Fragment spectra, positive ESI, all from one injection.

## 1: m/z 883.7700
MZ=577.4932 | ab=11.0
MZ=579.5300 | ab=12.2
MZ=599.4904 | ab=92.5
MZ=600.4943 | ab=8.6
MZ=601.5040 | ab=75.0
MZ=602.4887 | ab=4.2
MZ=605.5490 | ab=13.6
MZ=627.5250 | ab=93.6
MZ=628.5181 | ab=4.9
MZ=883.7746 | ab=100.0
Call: Tentative composition C55H104NaO6+. A better scan would help confirm this. Some main peaks are unassigned, so the spectrum may be mixed. RT 28.7 min.

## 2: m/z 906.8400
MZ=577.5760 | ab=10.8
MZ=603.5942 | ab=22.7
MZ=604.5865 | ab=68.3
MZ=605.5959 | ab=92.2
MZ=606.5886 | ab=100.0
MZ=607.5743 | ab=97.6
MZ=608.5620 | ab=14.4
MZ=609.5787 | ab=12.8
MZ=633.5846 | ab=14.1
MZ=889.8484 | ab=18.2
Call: Tentative composition C57H110NO6+. The selected precursor is its M+2 isotope peak. RT 28.7 min.

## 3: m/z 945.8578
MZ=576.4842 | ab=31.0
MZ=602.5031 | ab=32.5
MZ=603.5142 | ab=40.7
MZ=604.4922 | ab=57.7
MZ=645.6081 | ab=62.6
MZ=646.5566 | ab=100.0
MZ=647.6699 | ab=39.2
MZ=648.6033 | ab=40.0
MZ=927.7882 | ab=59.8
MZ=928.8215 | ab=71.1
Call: Tentative composition C59H113N2O6+. Another ion of the same compound would help confirm this. RT 28.8 min.
Peak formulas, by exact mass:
- 576.4842 = C35H64N2O4+•
- 602.5031 = C37H66N2O4+•
- 604.4922 = C37H66NO5+
- 645.6081 = C42H79NO3+•
- 646.5566 = C41H74O5+•
- 647.6699 = C44H87O2+

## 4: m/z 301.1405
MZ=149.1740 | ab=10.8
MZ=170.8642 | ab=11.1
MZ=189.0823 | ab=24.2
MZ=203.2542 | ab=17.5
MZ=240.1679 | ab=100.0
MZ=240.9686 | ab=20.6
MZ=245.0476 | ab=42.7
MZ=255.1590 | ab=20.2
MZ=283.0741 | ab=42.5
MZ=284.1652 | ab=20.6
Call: Tentative composition C16H22NaO4+. A better scan would help confirm this. Some main peaks are unassigned, so the spectrum may be mixed. RT 28.8 min.

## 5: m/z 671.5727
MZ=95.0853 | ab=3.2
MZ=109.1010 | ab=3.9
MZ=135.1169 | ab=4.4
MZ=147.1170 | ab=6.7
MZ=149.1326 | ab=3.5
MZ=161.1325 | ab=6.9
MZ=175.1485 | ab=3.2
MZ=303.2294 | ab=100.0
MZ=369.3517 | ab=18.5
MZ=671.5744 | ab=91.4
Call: A weak lead: CE 18:2, C45H76O2, [M+Na]+. RT 28.9 min.
Peak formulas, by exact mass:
- 135.1169 = C10H15+
- 147.1170 = C11H15+
- 161.1325 = C12H17+
- 303.2294 = C18H32NaO2+
- 369.3517 = C27H45+
- 671.5744 = precursor

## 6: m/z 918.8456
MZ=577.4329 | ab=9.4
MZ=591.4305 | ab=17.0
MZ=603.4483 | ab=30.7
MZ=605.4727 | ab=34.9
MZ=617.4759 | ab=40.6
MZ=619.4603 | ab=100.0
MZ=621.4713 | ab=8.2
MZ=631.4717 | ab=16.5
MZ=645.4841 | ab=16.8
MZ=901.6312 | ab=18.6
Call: Tentative composition C58H112NO6+. A better scan would help confirm this. Some main peaks are unassigned, so the spectrum may be mixed. RT 28.9 min.

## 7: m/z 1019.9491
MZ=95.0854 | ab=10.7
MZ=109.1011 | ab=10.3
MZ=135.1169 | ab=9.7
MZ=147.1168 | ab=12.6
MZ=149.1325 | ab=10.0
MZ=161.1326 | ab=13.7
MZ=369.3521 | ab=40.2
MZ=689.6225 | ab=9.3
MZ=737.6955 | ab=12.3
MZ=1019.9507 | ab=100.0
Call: Ion C72H123O2+, likely [M+H]+ of C72H122O2; structure open. A better scan would help confirm this. RT 29.0 min.
Ranked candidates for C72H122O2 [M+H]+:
- CC(C)CCCC(C)C1CCC2C3CC=C4CC(CCCCCCCCC=CCCCCCCCC(=O)OC5CCC6(C)C(=CCC7C6CCC6(C)C(C(C)CCCC(C)C)CCC76)C5)CCC4(C)C3CCC12C 25%
- none of these 75%
Peak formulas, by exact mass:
- 95.0854 = C7H11+
- 109.1011 = C8H13+
- 135.1169 = C10H15+
- 147.1168 = C11H15+
- 149.1325 = C11H17+
- 161.1326 = C12H17+
- 369.3521 = C27H45+
- 689.6225 = C48H81O2+
- 737.6955 = C54H89+
- 1019.9507 = precursor

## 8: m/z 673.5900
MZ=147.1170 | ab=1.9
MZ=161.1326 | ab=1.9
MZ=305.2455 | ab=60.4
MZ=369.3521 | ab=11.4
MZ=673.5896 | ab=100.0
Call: Ion C45H78NaO2+, likely [M+Na]+ of C45H78O2; structure open. Likely class: Steroids and steroid derivatives. RT 29.1 min.
Peak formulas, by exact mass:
- 305.2455 = C18H34NaO2+
- 369.3521 = C27H45+
- 673.5896 = precursor

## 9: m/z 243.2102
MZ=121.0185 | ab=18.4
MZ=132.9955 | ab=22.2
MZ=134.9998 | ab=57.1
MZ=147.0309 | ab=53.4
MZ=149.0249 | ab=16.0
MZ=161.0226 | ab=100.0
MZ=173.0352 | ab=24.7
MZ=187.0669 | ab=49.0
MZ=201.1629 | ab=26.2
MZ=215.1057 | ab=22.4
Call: The ion is C18H27+. A better scan would help confirm this. Some main peaks are unassigned, so the spectrum may be mixed. RT 29.1 min.

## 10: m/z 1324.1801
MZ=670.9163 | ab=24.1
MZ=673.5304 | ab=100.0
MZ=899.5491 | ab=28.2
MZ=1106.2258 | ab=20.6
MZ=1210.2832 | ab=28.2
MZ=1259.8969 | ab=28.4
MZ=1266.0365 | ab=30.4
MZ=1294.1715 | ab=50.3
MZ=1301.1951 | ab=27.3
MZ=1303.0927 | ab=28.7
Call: Tentative composition C90H156NaO4+. Another ion of the same compound would help confirm this. RT 29.1 min.

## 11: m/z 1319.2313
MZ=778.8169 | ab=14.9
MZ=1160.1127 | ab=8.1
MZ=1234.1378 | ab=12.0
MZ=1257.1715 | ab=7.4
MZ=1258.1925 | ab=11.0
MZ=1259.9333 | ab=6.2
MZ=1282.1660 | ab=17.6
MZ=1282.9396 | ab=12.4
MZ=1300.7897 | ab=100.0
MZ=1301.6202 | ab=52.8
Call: The ion is C90H160NO4+. Another ion of the same compound would help confirm this. RT 29.2 min.

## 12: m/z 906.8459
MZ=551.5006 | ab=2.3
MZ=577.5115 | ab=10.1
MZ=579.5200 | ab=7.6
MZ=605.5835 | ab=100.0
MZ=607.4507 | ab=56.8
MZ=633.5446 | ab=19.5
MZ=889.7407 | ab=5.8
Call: Tentative composition C57H112NO6+. A better scan would help confirm this. RT 29.2 min.

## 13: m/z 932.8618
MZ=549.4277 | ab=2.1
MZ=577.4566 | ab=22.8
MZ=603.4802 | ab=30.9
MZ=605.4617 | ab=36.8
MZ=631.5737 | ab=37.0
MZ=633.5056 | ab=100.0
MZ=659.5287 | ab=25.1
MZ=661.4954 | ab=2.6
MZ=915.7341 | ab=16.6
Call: Tentative composition C59H114NO6+. Some main peaks are unassigned, so the spectrum may be mixed. RT 29.2 min.

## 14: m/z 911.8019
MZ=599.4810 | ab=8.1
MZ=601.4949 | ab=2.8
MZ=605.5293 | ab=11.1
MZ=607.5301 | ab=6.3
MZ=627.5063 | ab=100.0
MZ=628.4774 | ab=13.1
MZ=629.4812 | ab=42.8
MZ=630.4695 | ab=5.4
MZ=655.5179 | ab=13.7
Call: The ion is C57H108NaO6+. A better scan would help confirm this. Some main peaks are unassigned, so the spectrum may be mixed. RT 29.2 min.

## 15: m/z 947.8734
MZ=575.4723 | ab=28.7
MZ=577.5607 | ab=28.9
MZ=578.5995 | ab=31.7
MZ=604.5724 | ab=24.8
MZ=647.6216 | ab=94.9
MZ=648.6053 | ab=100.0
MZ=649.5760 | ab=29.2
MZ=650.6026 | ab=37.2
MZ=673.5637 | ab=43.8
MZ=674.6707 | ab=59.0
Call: Tentative composition C59H115N2O6+. Another ion of the same compound would help confirm this. RT 29.3 min.
Peak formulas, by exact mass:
- 649.5760 = C41H77O5+

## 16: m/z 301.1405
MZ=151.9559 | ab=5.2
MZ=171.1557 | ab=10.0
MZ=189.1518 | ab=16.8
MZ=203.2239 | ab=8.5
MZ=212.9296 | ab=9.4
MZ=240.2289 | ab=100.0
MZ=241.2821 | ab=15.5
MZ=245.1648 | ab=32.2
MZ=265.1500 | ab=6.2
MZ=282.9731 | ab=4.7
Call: Tentative composition C16H22NaO4+. A better scan would help confirm this. Some main peaks are unassigned, so the spectrum may be mixed. RT 29.3 min.

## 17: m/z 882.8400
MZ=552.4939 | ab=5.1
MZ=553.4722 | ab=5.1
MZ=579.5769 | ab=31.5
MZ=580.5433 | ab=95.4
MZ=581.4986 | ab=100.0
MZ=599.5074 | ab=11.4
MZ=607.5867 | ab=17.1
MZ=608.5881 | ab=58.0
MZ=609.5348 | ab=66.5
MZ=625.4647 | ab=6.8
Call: Tentative composition C55H110NO6+. The selected precursor is its M+2 isotope peak. RT 29.3 min.

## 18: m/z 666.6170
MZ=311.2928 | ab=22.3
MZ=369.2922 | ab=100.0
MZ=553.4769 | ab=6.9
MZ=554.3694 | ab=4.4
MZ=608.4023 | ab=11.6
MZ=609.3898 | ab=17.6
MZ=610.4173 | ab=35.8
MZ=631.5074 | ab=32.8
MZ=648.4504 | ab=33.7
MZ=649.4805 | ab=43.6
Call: Tentative composition C45H80NO2+. A better scan would help confirm this. Some main peaks are unassigned, so the spectrum may be mixed. RT 29.4 min.

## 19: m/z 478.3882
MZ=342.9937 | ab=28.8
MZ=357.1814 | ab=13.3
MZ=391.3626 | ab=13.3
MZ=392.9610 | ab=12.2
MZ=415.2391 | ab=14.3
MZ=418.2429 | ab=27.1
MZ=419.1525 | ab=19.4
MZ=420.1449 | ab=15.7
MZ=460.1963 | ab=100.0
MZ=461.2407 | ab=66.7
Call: Tentative composition C29H52NO4+. A better scan would help confirm this. Some main peaks are unassigned, so the spectrum may be mixed. RT 29.5 min.

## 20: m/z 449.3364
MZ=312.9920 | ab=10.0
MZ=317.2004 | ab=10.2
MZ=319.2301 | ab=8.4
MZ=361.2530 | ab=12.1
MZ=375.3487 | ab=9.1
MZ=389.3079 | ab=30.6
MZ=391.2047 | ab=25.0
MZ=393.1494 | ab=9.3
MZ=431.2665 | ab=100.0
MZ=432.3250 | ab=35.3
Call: Tentative composition C26H45N2O4+. A better scan would help confirm this. Some main peaks are unassigned, so the spectrum may be mixed. RT 29.5 min.

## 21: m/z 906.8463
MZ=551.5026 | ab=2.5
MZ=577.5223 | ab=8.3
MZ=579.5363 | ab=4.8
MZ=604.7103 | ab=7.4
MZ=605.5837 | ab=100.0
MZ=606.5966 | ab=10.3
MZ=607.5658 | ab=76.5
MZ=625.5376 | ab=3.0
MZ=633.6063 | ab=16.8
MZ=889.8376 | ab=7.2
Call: The ion is C57H112NO6+. Likely class: Glycerolipids. RT 29.5 min.
Peak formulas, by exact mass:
- 579.5363 = C37H71O4+
- 607.5658 = C39H75O4+

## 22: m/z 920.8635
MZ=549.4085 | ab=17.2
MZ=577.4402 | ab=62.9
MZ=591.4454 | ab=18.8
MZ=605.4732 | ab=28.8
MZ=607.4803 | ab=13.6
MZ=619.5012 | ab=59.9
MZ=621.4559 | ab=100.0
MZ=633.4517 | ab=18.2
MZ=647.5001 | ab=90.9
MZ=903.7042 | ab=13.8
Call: Tentative composition C58H114NO6+. Some main peaks are unassigned, so the spectrum may be mixed. RT 29.7 min.

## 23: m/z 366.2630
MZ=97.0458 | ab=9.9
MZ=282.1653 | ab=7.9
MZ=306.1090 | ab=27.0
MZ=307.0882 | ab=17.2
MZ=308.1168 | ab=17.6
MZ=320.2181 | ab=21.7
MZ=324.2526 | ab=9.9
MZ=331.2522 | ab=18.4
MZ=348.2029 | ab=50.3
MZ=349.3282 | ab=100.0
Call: Tentative composition C21H36NO4+. A better scan would help confirm this. Some main peaks are unassigned, so the spectrum may be mixed. RT 29.8 min.

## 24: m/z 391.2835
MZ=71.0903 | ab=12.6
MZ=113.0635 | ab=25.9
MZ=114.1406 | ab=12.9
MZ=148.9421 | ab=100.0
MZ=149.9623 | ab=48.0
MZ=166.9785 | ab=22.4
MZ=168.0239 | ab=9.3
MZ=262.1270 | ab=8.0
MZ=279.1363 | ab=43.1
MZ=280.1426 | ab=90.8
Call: Tentative composition C24H39O4+. A better scan would help confirm this. Some main peaks are unassigned, so the spectrum may be mixed. RT 29.8 min.

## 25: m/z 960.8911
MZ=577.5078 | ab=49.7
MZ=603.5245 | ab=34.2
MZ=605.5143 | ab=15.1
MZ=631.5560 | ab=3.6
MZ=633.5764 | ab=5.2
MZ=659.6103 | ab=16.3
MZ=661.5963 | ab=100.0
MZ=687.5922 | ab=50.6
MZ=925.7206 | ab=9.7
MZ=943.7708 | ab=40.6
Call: The ion is C61H118NO6+. RT 29.8 min.

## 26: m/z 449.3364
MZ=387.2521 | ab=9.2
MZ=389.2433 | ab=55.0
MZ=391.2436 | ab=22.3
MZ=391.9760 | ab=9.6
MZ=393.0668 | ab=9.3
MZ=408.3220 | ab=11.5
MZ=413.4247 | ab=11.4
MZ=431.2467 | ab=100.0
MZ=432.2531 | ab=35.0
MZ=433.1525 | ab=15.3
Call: Tentative composition C26H45N2O4+. A better scan would help confirm this. Some main peaks are unassigned, so the spectrum may be mixed. RT 29.9 min.

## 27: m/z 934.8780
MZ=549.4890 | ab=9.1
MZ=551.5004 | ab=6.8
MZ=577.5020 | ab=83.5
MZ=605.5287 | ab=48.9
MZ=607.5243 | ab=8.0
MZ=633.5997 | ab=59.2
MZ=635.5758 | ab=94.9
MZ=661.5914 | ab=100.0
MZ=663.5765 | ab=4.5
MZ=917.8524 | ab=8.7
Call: The ion is C59H116NO6+. Some main peaks are unassigned, so the spectrum may be mixed. RT 29.9 min.

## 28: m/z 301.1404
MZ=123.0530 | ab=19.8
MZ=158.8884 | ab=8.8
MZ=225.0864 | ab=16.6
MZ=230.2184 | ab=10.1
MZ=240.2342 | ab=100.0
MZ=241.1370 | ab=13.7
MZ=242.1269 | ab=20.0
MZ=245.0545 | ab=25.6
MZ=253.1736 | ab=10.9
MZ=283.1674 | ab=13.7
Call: Tentative composition C16H22NaO4+. A better scan would help confirm this. Some main peaks are unassigned, so the spectrum may be mixed. RT 30.0 min.

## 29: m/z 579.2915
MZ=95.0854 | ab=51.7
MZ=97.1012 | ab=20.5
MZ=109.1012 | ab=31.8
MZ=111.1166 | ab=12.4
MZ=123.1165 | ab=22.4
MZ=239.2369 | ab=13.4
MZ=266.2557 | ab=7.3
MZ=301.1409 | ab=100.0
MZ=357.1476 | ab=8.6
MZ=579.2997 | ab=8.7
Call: Tentative composition C32H44NaO8+. RT 30.2 min.
Peak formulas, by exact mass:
- 95.0854 = C7H11+
- 97.1012 = C7H13+
- 109.1012 = C8H13+
- 111.1166 = C8H15+
- 123.1165 = C9H15+
- 239.2369 = C16H31O+
- 301.1409 = C16H22NaO4+
- 357.1476 = C22H22NaO3+
- 579.2997 = precursor

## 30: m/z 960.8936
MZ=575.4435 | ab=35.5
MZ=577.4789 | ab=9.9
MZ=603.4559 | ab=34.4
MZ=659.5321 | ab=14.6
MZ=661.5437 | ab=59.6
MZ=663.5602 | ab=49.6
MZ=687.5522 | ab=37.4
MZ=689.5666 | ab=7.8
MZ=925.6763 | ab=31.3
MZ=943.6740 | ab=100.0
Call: Tentative composition C61H118NO6+. Some main peaks are unassigned, so the spectrum may be mixed. RT 30.2 min.

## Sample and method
Instrument: LTQ Velos ETD
Run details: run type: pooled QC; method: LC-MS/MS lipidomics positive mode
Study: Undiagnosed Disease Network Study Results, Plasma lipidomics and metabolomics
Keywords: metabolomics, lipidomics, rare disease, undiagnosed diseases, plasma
